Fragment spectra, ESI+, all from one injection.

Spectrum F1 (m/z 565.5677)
  (226.951 237)
  (281.294 251) C18H37N2+
  (282.278 965) C18H36NO+
  (283.282 344)
  (299.305 225) C18H39N2O+
  (309.328 147)
  (310.311 999) C20H40NO+
  (311.315 246)
  (327.336 125) C20H43N2O+
  (565.568 980) C36H73N2O2+ precursor
Call: [M+H]+ of C36H72N2O2; probably N-[2-(hexadecanoylamino)ethyl]octadecanamide, CCCCCCCCCCCCCCCCCC(=O)NCCNC(=O)CCCCCCCCCCCCCCC or a near isomer. Class: Fatty Acyls. This scan alone may not settle the call. (p = 0.71). Retention time: 539 s.
Structure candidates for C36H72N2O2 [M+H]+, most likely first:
N-[2-(hexadecanoylamino)ethyl]octadecanamide, CCCCCCCCCCCCCCCCCC(=O)NCCNC(=O)CCCCCCCCCCCCCCC (71%)
none of these (29%)

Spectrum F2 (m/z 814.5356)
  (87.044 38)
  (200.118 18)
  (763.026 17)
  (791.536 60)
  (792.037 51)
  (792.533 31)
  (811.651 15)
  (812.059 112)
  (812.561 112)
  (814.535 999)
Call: Low-mass fragments fit 87.044 C4H7O2+. No confident formula. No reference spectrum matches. Retention time: 541 s.

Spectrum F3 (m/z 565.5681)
  (226.952 280)
  (281.295 162) C18H37N2+
  (282.278 999) C18H36NO+
  (283.284 171)
  (309.326 137) C20H41N2+
  (310.309 607) C20H40NO+
  (311.314 197)
  (327.337 157) C20H43N2O+
  (563.373 138)
  (565.567 778) C36H73N2O2+ precursor
Call: [M+H]+ of C36H72N2O2; probably N-[2-(hexadecanoylamino)ethyl]octadecanamide, CCCCCCCCCCCCCCCCCC(=O)NCCNC(=O)CCCCCCCCCCCCCCC or a near isomer. Class: Fatty Acyls. This scan alone may not settle the call. (p = 0.71). Retention time: 541 s.
Structure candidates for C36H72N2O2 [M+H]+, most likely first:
N-[2-(hexadecanoylamino)ethyl]octadecanamide, CCCCCCCCCCCCCCCCCC(=O)NCCNC(=O)CCCCCCCCCCCCCCC (71%)
none of these (29%)

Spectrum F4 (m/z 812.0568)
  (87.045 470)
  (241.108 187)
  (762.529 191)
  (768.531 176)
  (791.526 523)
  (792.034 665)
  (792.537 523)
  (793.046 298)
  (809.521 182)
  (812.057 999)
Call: Low-mass fragments fit 87.045 C4H7O2+. No confident formula. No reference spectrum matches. Retention time: 542 s.

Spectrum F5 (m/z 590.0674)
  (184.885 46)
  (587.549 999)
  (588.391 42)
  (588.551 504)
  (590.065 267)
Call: Likely inorganic or metal-containing ion. This scan alone may not settle the call. (p = 0.78). Retention time: 543 s.

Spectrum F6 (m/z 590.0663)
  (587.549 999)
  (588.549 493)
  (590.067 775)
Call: Likely inorganic or metal-containing ion. This scan alone may not settle the call. (p = 0.78). Retention time: 544 s.

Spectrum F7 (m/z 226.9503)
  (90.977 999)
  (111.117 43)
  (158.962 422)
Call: Likely salt cluster ion: C3H3O6Na4+. This scan alone may not settle the call. (p = 0.95). Retention time: 545 s.

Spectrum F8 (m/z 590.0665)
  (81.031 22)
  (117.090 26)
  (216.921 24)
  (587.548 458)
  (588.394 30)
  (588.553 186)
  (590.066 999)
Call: Likely inorganic or metal-containing ion. This scan alone may not settle the call. (p = 0.78). Retention time: 545 s.

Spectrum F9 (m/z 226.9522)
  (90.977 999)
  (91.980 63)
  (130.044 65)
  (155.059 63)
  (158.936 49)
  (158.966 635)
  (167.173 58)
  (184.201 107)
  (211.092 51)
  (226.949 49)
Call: Likely salt cluster ion: C3H3O6Na4+. (p = 0.97). Retention time: 548 s.

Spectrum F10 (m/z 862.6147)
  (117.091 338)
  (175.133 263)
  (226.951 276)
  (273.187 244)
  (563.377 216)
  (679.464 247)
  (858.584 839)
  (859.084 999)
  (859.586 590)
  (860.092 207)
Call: No confident formula. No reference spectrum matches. Retention time: 548 s.

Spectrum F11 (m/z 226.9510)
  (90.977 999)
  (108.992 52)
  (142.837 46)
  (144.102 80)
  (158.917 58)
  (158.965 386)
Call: Likely salt cluster ion: C3HO4F3Na3+. This scan alone may not settle the call. (p = 0.95). Retention time: 555 s.

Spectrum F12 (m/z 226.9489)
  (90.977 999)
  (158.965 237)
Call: Likely inorganic or metal-containing ion. This scan alone may not settle the call. (p = 0.76). Retention time: 558 s.

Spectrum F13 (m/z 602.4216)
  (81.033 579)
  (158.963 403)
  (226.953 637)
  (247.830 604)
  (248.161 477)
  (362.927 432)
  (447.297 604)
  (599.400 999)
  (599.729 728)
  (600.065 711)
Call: No confident formula. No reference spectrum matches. Retention time: 561 s.

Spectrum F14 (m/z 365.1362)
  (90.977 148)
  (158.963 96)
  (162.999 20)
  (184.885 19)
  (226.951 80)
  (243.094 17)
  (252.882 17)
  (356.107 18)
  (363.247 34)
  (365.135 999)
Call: Tentative composition C20H22NaO5+. This scan alone may not settle the call. Retention time: 562 s.

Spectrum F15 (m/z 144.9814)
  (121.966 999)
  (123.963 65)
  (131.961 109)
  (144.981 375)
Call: Likely inorganic or metal-containing ion. (p = 0.80). Retention time: 562 s.

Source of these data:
Sample origin: Homo sapiens
Mass spectrometer: maXis
Study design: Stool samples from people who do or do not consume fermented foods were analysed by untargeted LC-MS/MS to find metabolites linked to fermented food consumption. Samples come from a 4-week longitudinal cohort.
Material: feces
Dataset: Danone fermentation study
Accession: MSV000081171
